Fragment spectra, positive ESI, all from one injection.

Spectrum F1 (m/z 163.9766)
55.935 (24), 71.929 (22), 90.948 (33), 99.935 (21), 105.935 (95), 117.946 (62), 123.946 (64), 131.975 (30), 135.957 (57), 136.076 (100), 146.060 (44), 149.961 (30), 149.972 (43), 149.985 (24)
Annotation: Likely inorganic or metal-containing ion. RT 591 s.

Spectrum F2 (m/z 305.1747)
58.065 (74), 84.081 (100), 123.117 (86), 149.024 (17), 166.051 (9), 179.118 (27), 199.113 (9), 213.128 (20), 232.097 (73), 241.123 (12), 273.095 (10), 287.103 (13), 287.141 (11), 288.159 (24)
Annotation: Small ions: 123.117 C9H15+, 84.081 C5H10N+, 58.065 C3H8N+. Commonly read as 84.081 (lysine or pipecolate immonium), though other structures fit. No formula scored well. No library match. RT 591 s.

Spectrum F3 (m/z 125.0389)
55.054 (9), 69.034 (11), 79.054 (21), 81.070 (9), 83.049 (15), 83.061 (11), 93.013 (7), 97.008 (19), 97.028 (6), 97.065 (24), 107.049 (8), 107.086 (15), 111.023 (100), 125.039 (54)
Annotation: Precursor loses C2H4 to 97.008. No formula scored well. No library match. RT 590 s.

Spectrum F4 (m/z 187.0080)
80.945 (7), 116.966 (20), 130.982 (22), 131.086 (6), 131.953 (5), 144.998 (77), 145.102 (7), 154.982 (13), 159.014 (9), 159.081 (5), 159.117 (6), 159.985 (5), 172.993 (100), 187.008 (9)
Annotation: Precursor loses CH4O to 154.982, C2H2O to 144.998. No formula scored well. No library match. RT 589 s.

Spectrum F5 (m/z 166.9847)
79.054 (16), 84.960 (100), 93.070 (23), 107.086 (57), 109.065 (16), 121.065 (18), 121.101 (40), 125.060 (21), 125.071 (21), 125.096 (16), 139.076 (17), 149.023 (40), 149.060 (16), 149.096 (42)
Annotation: No formula scored well. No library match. RT 589 s.

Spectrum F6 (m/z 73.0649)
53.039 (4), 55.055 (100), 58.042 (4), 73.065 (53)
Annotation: Precursor loses H2O to 55.055. C4H9O+; most likely C4H8O as [M+H]+. No structure assigned. Likely class: Organooxygen compounds. RT 596 s.
Ranked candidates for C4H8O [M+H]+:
- Butanone, CCC(C)=O: 47%
- 2-methylpropanal, CC(C)C=O: 11%
- none of these: 42%

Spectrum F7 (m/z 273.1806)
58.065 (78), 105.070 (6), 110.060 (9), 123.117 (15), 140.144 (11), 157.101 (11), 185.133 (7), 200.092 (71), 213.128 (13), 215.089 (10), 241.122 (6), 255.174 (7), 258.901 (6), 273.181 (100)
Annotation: Best ion formula, uncertain: C13H25N2O4+. The call may need more than this one scan. RT 591 s.
Ranked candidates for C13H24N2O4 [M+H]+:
- COC(=O)CCCCCNC(=O)CCCCC(N)=O (in silico): 12%
- none of these: 88%

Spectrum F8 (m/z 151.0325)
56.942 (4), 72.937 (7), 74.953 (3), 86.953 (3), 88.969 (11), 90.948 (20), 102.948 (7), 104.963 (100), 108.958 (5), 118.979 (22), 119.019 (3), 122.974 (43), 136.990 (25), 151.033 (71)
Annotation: Likely inorganic or metal-containing ion. RT 593 s.

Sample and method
MS platform: Q Exactive HF
Preparation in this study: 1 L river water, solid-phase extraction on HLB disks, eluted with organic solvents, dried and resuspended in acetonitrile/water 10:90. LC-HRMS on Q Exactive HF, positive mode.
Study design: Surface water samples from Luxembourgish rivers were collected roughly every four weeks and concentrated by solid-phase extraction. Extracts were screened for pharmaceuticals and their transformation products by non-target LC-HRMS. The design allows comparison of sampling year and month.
Setting: river, Luxembourg monitoring
Material: river surface water
Method: LC-HRMS Q Exactive HF, positive mode
Extract: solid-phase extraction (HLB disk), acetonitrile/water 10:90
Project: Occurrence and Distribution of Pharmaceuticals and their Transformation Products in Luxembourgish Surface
